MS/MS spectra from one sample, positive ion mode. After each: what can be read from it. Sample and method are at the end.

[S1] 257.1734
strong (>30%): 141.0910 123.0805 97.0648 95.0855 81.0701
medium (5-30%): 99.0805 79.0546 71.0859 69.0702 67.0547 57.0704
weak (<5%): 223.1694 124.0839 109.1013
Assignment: C14H25O4+; most likely C14H24O4 as [M+H]+. No structure assigned. Observed at 4.7 min.
Annotated peaks: 57.0704 C4H9+ | 67.0547 C5H7+ | 69.0702 C5H9+ | 71.0859 C5H11+ | 79.0546 C6H7+ | 81.0701 C6H9+ | 95.0855 C7H11+ | 97.0648 C6H9O+ | 99.0805 C6H11O+ | 109.1013 C8H13+ | 141.0910 C8H13O2+

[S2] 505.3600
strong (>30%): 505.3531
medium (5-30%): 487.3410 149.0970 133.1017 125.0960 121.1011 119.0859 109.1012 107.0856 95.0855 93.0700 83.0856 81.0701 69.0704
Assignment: By mass alone: 149.0970 C10H13O+, 119.0859 C9H11+, 109.1012 C8H13+, 107.0856 C8H11+, 95.0855 C7H11+, 93.0700 C7H9+, 83.0856 C6H11+, 81.0701 C6H9+, 69.0704 C5H9+. Observed at 4.7 min.

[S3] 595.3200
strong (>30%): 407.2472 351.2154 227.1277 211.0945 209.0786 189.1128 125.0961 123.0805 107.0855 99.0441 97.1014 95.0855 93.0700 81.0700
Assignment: By mass alone: 107.0855 C8H11+, 97.1014 C7H13+, 95.0855 C7H11+, 93.0700 C7H9+, 81.0700 C6H9+. Observed at 4.7 min.

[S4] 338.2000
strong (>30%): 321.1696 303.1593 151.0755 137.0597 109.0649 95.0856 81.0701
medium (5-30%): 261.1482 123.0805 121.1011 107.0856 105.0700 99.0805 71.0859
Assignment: By mass alone: 107.0856 C8H11+, 105.0700 C8H9+, 95.0856 C7H11+, 81.0701 C6H9+, 71.0859 C5H11+. Observed at 4.7 min.

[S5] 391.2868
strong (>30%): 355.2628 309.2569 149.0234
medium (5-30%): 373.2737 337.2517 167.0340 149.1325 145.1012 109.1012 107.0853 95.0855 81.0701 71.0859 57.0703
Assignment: Ion formula probably C24H39O4+. This scan alone may not settle the call. Observed at 4.7 min.
Chance of each structure for C24H38O4 [M+H]+: 12-Ketolithocholic acid, CC(CCC(=O)O)C1CCC2C3CCC4CC(O)CCC4(C)C3CC(=O)C12C (17%) | 3beta,7alpha-Dihydroxychol-4-en-24-oic Acid, CC(CCC(=O)O)C1CCC2C3C(O)CC4=CC(O)CCC4(C)C3CCC12C (4%) | 3beta-Hydroxy-11-oxo-5beta-cholan-24-oic Acid, CC(CCC(=O)O)C1CCC2C3CCC4CC(O)CCC4(C)C3C(=O)CC12C (3%) | none of these (76%)
Annotated peaks: 57.0703 C4H9+ | 71.0859 C5H11+ | 81.0701 C6H9+ | 95.0855 C7H11+ | 107.0853 C8H11+ | 109.1012 C8H13+ | 145.1012 C11H13+ | 149.0234 C8H5O3+ | 149.1325 C11H17+ | 167.0340 C8H7O4+ | 309.2569 C23H33+ | 337.2517 C24H33O+ | 355.2628 C24H35O2+ | 373.2737 C24H37O3+

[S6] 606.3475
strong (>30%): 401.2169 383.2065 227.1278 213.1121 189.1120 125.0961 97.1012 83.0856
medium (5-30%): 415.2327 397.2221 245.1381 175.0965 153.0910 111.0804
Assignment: Ion formula probably C29H52NO12+. Observed at 4.7 min.
Annotated peaks: 83.0856 C6H11+ | 97.1012 C7H13+ | 111.0804 C7H11O+ | 153.0910 C9H13O2+ | 175.0965 C8H15O4+ | 189.1120 C9H17O4+ | 213.1121 C11H17O4+ | 227.1278 C12H19O4+ | 245.1381 C12H21O5+ | 383.2065 C20H31O7+ | 397.2221 C21H33O7+ | 401.2169 C20H33O8+ | 415.2327 C21H35O8+

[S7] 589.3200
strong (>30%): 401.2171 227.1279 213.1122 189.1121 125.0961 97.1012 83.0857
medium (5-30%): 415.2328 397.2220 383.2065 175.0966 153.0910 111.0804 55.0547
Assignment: Ion formula probably C29H49O12+. Observed at 4.7 min.
Annotated peaks: 55.0547 C4H7+ | 83.0857 C6H11+ | 97.1012 C7H13+ | 111.0804 C7H11O+ | 153.0910 C9H13O2+ | 175.0966 C8H15O4+ | 189.1121 C9H17O4+ | 213.1122 C11H17O4+ | 227.1279 C12H19O4+ | 383.2065 C20H31O7+ | 397.2220 C21H33O7+ | 401.2171 C20H33O8+ | 415.2328 C21H35O8+

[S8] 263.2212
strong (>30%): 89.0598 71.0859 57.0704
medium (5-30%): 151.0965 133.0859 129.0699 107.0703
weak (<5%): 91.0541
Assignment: [M+H]+ of C14H30O4, probably 2-[2-(2-octoxyethoxy)ethoxy]ethanol, CCCCCCCCOCCOCCOCCO. Class: Organooxygen compounds. Observed at 4.7 min.
Chance of each structure for C14H30O4 [M+H]+: 2-[2-(2-octoxyethoxy)ethoxy]ethanol, CCCCCCCCOCCOCCOCCO (71%) | 2-[2-[2-(2-ethylhexoxy)ethoxy]ethoxy]ethanol, CCCCC(CC)COCCOCCOCCO (4%) | none of these (25%)
Annotated peaks: 57.0704 C4H9+ from *CCCC | 71.0859 C5H11+ from *CCCCC | 91.0541 C7H7+ | 107.0703 C4H11O3+ from *OCCOCCO | 151.0965 C6H15O4+ from *OCCOCCOCCO

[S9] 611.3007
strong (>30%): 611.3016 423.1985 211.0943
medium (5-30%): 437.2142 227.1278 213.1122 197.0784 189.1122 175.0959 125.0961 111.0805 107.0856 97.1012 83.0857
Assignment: Ion formula probably C29H48NaO12+. Observed at 4.7 min.
Annotated peaks: 83.0857 C6H11+ | 97.1012 C7H13+ | 107.0856 C8H11+ | 111.0805 C7H11O+ | 175.0959 C8H15O4+ | 189.1122 C9H17O4+ | 197.0784 C8H14NaO4+ | 211.0943 C9H16NaO4+ | 213.1122 C11H17O4+ | 227.1278 C12H19O4+ | 423.1985 C20H32NaO8+ | 437.2142 C21H34NaO8+ | 611.3016 C29H48NaO12+ precursor

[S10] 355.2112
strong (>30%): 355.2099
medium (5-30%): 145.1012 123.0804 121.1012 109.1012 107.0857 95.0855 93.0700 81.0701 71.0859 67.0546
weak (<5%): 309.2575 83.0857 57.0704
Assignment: Ion formula probably C17H32NaO6+. Another ion of the same compound would help confirm this. Observed at 4.7 min.
Annotated peaks: 57.0704 C4H9+ | 67.0546 C5H7+ | 71.0859 C5H11+ | 81.0701 C6H9+ | 83.0857 C6H11+ | 93.0700 C7H9+ | 95.0855 C7H11+ | 107.0857 C8H11+ | 109.1012 C8H13+ | 145.1012 C11H13+ | 355.2099 C17H32NaO6+ precursor

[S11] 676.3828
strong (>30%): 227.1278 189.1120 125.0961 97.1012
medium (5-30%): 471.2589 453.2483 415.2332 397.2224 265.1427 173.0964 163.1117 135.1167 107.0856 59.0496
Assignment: By mass alone: 135.1167 C10H15+, 107.0856 C8H11+, 97.1012 C7H13+, 59.0496 C3H7O+. Observed at 4.7 min.

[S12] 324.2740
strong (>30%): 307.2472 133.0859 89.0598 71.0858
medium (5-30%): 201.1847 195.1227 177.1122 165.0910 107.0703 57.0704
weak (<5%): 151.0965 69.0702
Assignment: Tentatively CCCCCCCCOCCOCCOCCOCCO (C16H34O5, [M+NH4]+). Class: Organooxygen compounds. Observed at 4.7 min.
Chance of each structure for C16H34O5 [M+NH4]+: CCCCCCCCOCCOCCOCCOCCO (64%) | none of these (36%)
Annotated peaks: 57.0704 C4H9+ | 69.0702 C5H9+ | 71.0858 C5H11+ | 89.0598 C4H9O2+ | 107.0703 C4H11O3+ | 151.0965 C6H15O4+ | 177.1122 C8H17O4+ | 195.1227 C8H19O5+ | 307.2472 C16H35O5+

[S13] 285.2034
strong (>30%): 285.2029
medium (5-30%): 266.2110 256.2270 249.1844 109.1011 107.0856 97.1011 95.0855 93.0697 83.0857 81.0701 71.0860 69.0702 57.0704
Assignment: Composition C14H30NaO4+; not identified further. Class: Organooxygen compounds. Another ion of the same compound would help confirm this. Observed at 4.8 min.
Annotated peaks: 57.0704 C4H9+ | 69.0702 C5H9+ | 71.0860 C5H11+ | 81.0701 C6H9+ | 83.0857 C6H11+ | 93.0697 C7H9+ | 95.0855 C7H11+ | 97.1011 C7H13+ | 107.0856 C8H11+ | 109.1011 C8H13+ | 285.2029 C14H30NaO4+ precursor

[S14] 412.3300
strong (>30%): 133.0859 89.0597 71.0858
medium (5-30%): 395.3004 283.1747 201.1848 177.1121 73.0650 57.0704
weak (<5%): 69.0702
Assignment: By mass alone: 89.0597 C4H9O2+, 71.0858 C5H11+, 57.0704 C4H9+. Possible markers: 89.0597 (polyethylene glycol unit). Observed at 4.8 min.

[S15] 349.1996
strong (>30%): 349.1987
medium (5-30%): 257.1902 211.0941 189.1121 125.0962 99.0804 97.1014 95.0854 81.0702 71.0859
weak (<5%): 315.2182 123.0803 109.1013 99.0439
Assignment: C20H29O5+; most likely C20H28O5 as [M+H]+. No structure assigned. This scan alone may not settle the call. Observed at 4.8 min.
Annotated peaks: 71.0859 C5H11+ | 81.0702 C6H9+ | 95.0854 C7H11+ | 97.1014 C7H13+ | 99.0439 C5H7O2+ | 99.0804 C6H11O+ | 109.1013 C8H13+ | 189.1121 C9H17O4+ | 257.1902 C18H25O+ | 349.1987 C20H29O5+ precursor

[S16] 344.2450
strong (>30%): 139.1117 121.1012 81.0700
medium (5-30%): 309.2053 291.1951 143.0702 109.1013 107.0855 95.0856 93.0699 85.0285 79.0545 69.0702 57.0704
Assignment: C18H34NO5+; most likely C18H30O5 as [M+NH4]+. No structure assigned. Observed at 4.8 min.
Annotated peaks: 57.0704 C4H9+ | 69.0702 C5H9+ | 79.0545 C6H7+ | 81.0700 C6H9+ | 85.0285 C4H5O2+ | 93.0699 C7H9+ | 95.0856 C7H11+ | 107.0855 C8H11+ | 109.1013 C8H13+ | 139.1117 C9H15O+ | 143.0702 C7H11O3+ | 291.1951 C18H27O3+ | 309.2053 C18H29O4+

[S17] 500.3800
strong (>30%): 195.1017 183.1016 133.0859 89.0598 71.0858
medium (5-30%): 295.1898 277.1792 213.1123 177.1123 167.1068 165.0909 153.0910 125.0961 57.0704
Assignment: C24H54NO9+; most likely C24H50O9 as [M+NH4]+. No structure assigned. Observed at 4.8 min.
Chance of each structure for C24H50O9 [M+NH4]+: CCCCCCCCOCCOCCOCCOCCOCCOCCOCCOCCO (36%) | none of these (64%)
Annotated peaks: 57.0704 C4H9+ | 71.0858 C5H11+ | 89.0598 C4H9O2+ | 153.0910 C9H13O2+ | 165.0909 C10H13O2+ | 167.1068 C10H15O2+ | 177.1123 C8H17O4+ | 183.1016 C10H15O3+ | 195.1017 C11H15O3+ | 213.1123 C11H17O4+

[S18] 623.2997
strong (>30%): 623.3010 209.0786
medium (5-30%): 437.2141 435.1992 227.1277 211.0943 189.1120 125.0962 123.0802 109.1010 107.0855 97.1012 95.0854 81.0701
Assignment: Ion formula probably C30H48NaO12+. Observed at 4.8 min.
Annotated peaks: 81.0701 C6H9+ | 95.0854 C7H11+ | 97.1012 C7H13+ | 107.0855 C8H11+ | 109.1010 C8H13+ | 189.1120 C9H17O4+ | 209.0786 C9H14NaO4+ | 211.0943 C9H16NaO4+ | 227.1277 C12H19O4+ | 437.2141 C21H34NaO8+ | 623.3010 C30H48NaO12+ precursor

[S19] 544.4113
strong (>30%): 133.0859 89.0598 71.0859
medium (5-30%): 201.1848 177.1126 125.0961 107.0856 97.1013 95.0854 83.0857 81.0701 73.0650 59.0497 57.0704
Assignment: By mass alone: 107.0856 C8H11+, 97.1013 C7H13+, 95.0854 C7H11+, 89.0598 C4H9O2+, 83.0857 C6H11+, 81.0701 C6H9+, 71.0859 C5H11+, 59.0497 C3H7O+, 57.0704 C4H9+. Possible markers: 89.0598 (polyethylene glycol unit). Observed at 4.8 min.

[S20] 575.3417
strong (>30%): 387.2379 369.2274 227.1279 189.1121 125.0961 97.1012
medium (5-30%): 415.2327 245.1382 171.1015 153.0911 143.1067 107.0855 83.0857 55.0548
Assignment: Ion formula probably C29H51O11+. Observed at 4.8 min.
Annotated peaks: 55.0548 C4H7+ | 83.0857 C6H11+ | 97.1012 C7H13+ | 107.0855 C8H11+ | 143.1067 C8H15O2+ | 153.0911 C9H13O2+ | 171.1015 C9H15O3+ | 189.1121 C9H17O4+ | 227.1279 C12H19O4+ | 245.1382 C12H21O5+ | 369.2274 C20H33O6+ | 387.2379 C20H35O7+ | 415.2327 C21H35O8+

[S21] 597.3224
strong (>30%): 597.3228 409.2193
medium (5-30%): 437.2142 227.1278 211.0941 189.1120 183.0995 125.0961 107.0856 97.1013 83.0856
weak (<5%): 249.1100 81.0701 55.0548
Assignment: Ion formula probably C29H50NaO11+. Observed at 4.8 min.
Annotated peaks: 55.0548 C4H7+ | 81.0701 C6H9+ | 83.0856 C6H11+ | 97.1013 C7H13+ | 107.0856 C8H11+ | 183.0995 C8H16NaO3+ | 189.1120 C9H17O4+ | 211.0941 C9H16NaO4+ | 227.1278 C12H19O4+ | 249.1100 C12H18NaO4+ | 409.2193 C20H34NaO7+ | 437.2142 C21H34NaO8+ | 597.3228 C29H50NaO11+ precursor

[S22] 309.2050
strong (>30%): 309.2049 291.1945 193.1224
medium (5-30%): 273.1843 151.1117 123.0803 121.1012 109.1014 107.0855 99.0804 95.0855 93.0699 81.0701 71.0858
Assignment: Tentatively the lipid FA 18:4;O2 (C18H28O4, [M+H]+). Observed at 4.8 min.
Annotated peaks: 71.0858 C5H11+ | 81.0701 C6H9+ | 93.0699 C7H9+ | 95.0855 C7H11+ | 99.0804 C6H11O+ | 107.0855 C8H11+ | 109.1014 C8H13+ | 151.1117 C10H15O+ | 193.1224 C12H17O2+ | 273.1843 C18H25O2+ | 291.1945 C18H27O3+ | 309.2049 C18H29O4+ precursor

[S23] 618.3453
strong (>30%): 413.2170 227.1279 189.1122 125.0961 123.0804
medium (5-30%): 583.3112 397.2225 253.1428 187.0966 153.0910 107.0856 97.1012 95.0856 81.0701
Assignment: Tentative formulas, best first: C30H52NO12+ (score 0.10, explains 100%). Mass differences fit H2O + NH3 to 583.3112. By mass alone: 107.0856 C8H11+, 97.1012 C7H13+, 95.0856 C7H11+, 81.0701 C6H9+. Observed at 4.8 min.

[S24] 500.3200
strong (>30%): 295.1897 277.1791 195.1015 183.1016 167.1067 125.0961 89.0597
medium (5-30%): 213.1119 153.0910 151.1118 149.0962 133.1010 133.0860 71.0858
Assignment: Tentative formulas, best first: C26H46NO8+ (score 0.40, explains 100%). By mass alone: 89.0597 C4H9O2+, 71.0858 C5H11+. Possible markers: 89.0597 (polyethylene glycol unit). Observed at 4.8 min.

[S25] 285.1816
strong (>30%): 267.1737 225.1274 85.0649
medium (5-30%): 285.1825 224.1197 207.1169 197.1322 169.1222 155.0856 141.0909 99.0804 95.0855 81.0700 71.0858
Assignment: By mass alone: 95.0855 C7H11+, 81.0700 C6H9+, 71.0858 C5H11+. Observed at 4.8 min.

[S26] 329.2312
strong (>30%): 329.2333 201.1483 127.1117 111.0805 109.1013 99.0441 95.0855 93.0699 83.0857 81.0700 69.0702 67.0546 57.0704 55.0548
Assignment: Ion formula probably C18H33O5+. Observed at 4.8 min.
Annotated peaks: 55.0548 C4H7+ | 57.0704 C4H9+ | 67.0546 C5H7+ | 69.0702 C5H9+ | 81.0700 C6H9+ | 83.0857 C6H11+ | 93.0699 C7H9+ | 95.0855 C7H11+ | 99.0441 C5H7O2+ | 109.1013 C8H13+ | 111.0805 C7H11O+ | 127.1117 C8H15O+ | 201.1483 C11H21O3+ | 329.2333 C18H33O5+ precursor

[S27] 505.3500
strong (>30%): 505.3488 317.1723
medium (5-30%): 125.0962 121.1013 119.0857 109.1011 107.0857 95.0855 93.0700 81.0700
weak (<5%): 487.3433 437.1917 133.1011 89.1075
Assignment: Ion formula probably C30H49O6+. This scan alone may not settle the call. Observed at 4.8 min.

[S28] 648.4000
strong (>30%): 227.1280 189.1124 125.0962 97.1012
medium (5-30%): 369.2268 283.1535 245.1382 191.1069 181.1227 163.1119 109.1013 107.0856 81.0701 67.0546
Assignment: C32H58NO12+; most likely C32H54O12 as [M+NH4]+. No structure assigned. Observed at 4.8 min.
Annotated peaks: 67.0546 C5H7+ | 81.0701 C6H9+ | 97.1012 C7H13+ | 107.0856 C8H11+ | 109.1013 C8H13+ | 163.1119 C11H15O+ | 181.1227 C11H17O2+ | 189.1124 C9H17O4+ | 191.1069 C12H15O2+ | 227.1280 C12H19O4+ | 245.1382 C12H21O5+ | 283.1535 C15H23O5+ | 369.2268 C20H33O6+

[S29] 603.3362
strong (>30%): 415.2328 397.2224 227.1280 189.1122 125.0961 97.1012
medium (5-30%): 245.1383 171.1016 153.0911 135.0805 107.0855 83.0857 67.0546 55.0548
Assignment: Ion formula probably C30H51O12+. Observed at 4.8 min.
Annotated peaks: 55.0548 C4H7+ | 67.0546 C5H7+ | 83.0857 C6H11+ | 97.1012 C7H13+ | 107.0855 C8H11+ | 135.0805 C9H11O+ | 153.0911 C9H13O2+ | 171.1016 C9H15O3+ | 189.1122 C9H17O4+ | 227.1280 C12H19O4+ | 245.1383 C12H21O5+ | 397.2224 C21H33O7+ | 415.2328 C21H35O8+

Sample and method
Source: Homo sapiens
Instrument: Q Exactive
Preparation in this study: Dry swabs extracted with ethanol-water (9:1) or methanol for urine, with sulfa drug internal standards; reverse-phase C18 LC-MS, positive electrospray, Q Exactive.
Run details: material: anal region; clinical group: healthy; method: C18 positive ESI, Q Exactive; extract: ethanol-water (9:1)
Title: Amerindians UrbanizationGradient
Repository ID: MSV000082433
